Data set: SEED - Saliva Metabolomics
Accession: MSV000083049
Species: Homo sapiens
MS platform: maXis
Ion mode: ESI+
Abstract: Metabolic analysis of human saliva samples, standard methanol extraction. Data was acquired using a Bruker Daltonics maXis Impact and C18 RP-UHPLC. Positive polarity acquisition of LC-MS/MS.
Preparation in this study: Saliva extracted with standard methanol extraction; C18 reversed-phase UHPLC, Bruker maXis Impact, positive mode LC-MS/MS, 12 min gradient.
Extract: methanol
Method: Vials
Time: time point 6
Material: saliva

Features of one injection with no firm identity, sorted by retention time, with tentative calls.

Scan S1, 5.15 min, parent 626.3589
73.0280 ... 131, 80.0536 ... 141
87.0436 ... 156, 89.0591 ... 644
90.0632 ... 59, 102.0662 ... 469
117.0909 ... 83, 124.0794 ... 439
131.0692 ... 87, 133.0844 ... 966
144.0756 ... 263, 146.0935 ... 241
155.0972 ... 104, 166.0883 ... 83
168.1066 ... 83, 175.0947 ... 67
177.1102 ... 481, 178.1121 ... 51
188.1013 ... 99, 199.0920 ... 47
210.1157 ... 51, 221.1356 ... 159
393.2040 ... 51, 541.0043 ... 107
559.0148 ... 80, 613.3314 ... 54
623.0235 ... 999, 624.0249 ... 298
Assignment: Tentative composition C29H56NO11S+. This spectrum alone may not be enough to confirm it. Some main peaks are unassigned, so the spectrum may be mixed.

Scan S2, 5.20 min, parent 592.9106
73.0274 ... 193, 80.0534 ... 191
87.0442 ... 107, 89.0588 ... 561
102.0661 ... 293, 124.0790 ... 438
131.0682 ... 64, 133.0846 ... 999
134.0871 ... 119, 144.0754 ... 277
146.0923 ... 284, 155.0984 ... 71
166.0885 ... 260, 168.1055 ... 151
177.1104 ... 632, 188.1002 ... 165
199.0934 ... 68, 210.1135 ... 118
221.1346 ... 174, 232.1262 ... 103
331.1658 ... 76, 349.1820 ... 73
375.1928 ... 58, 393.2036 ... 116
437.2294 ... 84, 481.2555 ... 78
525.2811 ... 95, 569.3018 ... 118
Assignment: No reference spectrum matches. No formula scored well. By mass alone: 146.0923 C5H12N3O2+, 102.0661 C3H8N3O+, 87.0442 C4H7O2+.

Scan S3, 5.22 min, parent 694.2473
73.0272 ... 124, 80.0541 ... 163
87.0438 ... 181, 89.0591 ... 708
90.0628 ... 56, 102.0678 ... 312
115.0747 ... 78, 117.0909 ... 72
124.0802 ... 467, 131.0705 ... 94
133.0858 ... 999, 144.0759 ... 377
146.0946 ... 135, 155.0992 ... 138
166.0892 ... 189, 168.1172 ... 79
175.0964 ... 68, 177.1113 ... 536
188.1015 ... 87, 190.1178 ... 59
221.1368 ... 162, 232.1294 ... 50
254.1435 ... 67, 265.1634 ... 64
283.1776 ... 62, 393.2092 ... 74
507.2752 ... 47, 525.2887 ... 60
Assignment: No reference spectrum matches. No formula scored well. By mass alone: 89.0591 C4H9O2+, 87.0438 C4H7O2+. Often a marker: 89.0591 (polyethylene glycol unit); isomers are possible.

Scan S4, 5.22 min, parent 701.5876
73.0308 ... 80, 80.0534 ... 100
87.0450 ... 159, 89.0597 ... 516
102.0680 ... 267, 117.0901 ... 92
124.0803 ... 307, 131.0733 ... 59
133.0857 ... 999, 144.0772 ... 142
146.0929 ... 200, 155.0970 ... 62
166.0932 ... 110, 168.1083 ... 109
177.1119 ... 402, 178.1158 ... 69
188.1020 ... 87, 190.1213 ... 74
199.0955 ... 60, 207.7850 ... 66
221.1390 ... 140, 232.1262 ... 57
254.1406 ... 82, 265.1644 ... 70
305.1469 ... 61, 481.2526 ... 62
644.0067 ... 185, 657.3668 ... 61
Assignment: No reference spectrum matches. No formula scored well. By mass alone: 89.0597 C4H9O2+, 87.0450 C4H7O2+. Often a marker: 89.0597 (polyethylene glycol unit); isomers are possible.

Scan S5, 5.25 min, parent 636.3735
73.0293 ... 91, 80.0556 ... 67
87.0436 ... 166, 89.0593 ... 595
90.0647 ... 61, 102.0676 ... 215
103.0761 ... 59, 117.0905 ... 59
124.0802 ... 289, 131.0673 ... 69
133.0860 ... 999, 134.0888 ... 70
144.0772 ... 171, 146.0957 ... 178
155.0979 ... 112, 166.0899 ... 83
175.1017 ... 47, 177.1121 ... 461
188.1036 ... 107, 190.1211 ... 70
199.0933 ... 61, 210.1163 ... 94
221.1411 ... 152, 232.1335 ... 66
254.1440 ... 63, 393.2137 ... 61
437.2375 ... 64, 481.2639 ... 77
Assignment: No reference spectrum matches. No formula scored well. By mass alone: 103.0761 C5H11O2+, 89.0593 C4H9O2+, 87.0436 C4H7O2+, 73.0293 C3H5O2+. Often a marker: 89.0593 (polyethylene glycol unit); isomers are possible.

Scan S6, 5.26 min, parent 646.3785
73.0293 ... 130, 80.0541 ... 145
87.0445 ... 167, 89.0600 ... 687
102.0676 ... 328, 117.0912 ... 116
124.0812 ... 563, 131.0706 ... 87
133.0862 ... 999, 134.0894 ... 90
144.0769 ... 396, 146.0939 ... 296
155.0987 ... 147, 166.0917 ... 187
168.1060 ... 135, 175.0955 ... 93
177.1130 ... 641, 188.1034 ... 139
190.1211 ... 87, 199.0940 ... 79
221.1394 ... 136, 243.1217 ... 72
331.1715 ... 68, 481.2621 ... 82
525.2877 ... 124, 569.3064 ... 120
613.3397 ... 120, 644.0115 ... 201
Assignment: Tentative composition C32H56NO12+. This spectrum alone may not be enough to confirm it. (p = 0.69)

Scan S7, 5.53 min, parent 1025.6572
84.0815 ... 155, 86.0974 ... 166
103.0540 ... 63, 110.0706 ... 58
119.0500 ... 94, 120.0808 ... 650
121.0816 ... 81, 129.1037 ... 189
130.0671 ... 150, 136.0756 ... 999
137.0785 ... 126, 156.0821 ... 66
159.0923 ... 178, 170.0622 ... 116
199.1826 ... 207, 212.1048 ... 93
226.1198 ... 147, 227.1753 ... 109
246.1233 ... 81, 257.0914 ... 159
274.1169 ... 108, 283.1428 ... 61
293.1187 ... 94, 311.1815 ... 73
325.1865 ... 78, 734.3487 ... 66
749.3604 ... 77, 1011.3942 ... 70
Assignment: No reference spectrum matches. No formula scored well. By mass alone: 159.0923 C10H11N2+, 129.1037 C6H13N2O+, 120.0808 C8H10N+, 86.0974 C5H12N+, 84.0815 C5H10N+. Often a marker: 159.0923 (tryptophan immonium), 120.0808 (phenylalanine immonium), 86.0974 (leucine or isoleucine immonium); isomers are possible.

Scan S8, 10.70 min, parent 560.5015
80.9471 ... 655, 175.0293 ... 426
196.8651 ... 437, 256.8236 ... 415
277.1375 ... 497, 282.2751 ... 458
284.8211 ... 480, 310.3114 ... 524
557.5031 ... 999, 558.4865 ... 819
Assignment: Tentative composition C36H66NO3+. A better scan would help confirm this.
